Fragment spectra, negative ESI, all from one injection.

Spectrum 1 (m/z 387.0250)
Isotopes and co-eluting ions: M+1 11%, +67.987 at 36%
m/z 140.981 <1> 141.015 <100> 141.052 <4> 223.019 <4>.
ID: Reads as salt cluster ion (C10H15O10Na4-). RT = 11.7 min Energy setting: 30.

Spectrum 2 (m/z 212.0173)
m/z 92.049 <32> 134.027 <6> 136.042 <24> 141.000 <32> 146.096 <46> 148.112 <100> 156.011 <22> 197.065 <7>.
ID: Not annotated. The spectrum may be mixed. RT = 11.7 min Energy setting: 30.

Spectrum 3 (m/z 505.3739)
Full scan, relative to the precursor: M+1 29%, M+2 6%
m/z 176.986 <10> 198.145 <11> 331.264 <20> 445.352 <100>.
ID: Losses from the precursor: C2H4O2 to 445.352. Best ion formula, uncertain: C27H53O8-. This scan alone may not settle the call. RT = 11.7 min Energy setting: 30.

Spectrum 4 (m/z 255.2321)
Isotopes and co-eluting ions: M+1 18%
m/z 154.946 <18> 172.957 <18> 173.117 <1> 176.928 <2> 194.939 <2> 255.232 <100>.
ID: Best ion formula, uncertain: C16H31O2-. RT = 11.7 min Energy setting: 30.

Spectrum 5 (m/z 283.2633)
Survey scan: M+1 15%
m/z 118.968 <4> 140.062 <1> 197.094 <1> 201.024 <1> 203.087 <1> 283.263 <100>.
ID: Ion formula C18H35O2-; adduct and structure open. RT = 11.7 min Energy setting: 30.

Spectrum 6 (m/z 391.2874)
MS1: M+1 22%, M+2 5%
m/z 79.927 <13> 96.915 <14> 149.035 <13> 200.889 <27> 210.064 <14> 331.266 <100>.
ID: Losses from the precursor: C2H4O2 to 331.266. Best ion formula, uncertain: C21H43O4S-. This scan alone may not settle the call. RT = 11.7 min Energy setting: 30.

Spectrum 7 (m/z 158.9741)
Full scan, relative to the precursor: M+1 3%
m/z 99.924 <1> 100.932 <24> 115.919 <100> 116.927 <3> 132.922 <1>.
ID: Likely inorganic or metal-containing ion. RT = 11.7 min Energy setting: 30.

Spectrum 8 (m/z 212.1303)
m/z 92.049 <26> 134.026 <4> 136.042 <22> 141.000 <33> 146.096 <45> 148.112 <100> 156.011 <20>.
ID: No annotation. The spectrum may be mixed. RT = 11.7 min Energy setting: 30.

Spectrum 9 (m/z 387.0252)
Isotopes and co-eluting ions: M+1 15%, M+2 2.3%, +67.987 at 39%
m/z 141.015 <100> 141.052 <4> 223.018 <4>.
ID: Reads as salt cluster ion (C10H15O10Na4-). RT = 11.7 min Energy setting: 30.

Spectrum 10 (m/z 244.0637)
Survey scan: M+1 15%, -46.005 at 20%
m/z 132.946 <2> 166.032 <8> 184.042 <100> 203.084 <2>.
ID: Losses from the precursor: C2H4O2 to 184.042. Best ion formula, uncertain: C10H14NO4S-. This scan alone may not settle the call. RT = 11.7 min Energy setting: 30.

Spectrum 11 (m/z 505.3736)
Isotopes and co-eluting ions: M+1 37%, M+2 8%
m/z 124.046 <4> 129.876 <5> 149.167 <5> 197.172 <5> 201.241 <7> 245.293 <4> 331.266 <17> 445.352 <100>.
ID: Losses from the precursor: C2H4O2 to 445.352. Best ion formula, uncertain: C27H53O8-. This scan alone may not settle the call. RT = 11.8 min Energy setting: 30.

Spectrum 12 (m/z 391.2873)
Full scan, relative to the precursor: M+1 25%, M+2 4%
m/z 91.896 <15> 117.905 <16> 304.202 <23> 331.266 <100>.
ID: Losses from the precursor: C2H4O2 to 331.266. Best ion formula, uncertain: C21H43O4S-. This scan alone may not settle the call. RT = 11.8 min Energy setting: 30.

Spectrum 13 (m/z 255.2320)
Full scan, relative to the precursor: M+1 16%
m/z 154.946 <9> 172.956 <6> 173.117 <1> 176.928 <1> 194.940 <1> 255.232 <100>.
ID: Best ion formula, uncertain: C16H31O2-. RT = 11.8 min Energy setting: 30.

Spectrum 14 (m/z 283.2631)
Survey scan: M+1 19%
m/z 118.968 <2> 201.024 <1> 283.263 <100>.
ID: Best ion formula, uncertain: C18H35O2-. RT = 11.8 min Energy setting: 30.

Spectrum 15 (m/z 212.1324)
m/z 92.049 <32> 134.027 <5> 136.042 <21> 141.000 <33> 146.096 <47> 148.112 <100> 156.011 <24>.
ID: No annotation. The spectrum may be mixed. RT = 11.8 min Energy setting: 30.

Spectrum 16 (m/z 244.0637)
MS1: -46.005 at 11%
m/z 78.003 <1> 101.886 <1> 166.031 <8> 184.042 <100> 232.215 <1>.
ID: Losses from the precursor: C2H4O2 to 184.042. Peaks explained: 184.042 C8H10NO2S-, 166.031 C8H8NOS-. Best ion formula, uncertain: C10H14NO4S-. RT = 11.8 min Energy setting: 30.

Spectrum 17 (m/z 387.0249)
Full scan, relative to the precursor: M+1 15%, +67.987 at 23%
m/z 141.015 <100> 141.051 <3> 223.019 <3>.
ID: Reads as salt cluster ion (C10H15O10Na4-). RT = 11.8 min Energy setting: 30.

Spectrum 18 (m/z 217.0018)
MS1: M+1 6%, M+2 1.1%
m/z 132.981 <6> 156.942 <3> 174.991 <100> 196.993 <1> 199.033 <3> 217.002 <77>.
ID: Losses from the precursor: C2H2O to 174.991. Tentative formulas, best first: C6H6N2O5P- (score 0.14, explains 73%). RT = 11.8 min Energy setting: 30.

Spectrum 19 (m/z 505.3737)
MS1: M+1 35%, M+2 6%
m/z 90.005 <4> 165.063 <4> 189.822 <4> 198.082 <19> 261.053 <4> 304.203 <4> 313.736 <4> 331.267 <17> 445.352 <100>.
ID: Losses from the precursor: C2H4O2 to 445.352. Best ion formula, uncertain: C27H53O8-. This scan alone may not settle the call. RT = 11.8 min Energy setting: 30.

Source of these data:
Organism: Homo sapiens
Acquired on: Thermo Q Exactive Plus Orbitrap
Material: jejunum lumen supernatant
Method: CSH, negative mode
Time: time point 10
This injection: factor: Time point 10
Study: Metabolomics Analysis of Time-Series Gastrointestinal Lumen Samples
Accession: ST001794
